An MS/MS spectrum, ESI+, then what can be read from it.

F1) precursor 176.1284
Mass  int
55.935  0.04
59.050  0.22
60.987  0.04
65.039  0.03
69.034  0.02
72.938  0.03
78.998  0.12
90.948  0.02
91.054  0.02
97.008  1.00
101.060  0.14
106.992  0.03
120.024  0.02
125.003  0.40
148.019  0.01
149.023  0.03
Ion formula probably C8H18NO3+. Some main peaks are unassigned, so the spectrum may be mixed. Retention 85 s.

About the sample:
Acquired on: Thermo-Fisher Q-Orbitrap MS/MS
Preparation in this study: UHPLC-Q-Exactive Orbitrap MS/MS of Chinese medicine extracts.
Study design: Non-targeted UHPLC-Q-Exactive screening of pyrrolizidine alkaloids in Chinese medicinal plants. Runs are plant extracts.
Study: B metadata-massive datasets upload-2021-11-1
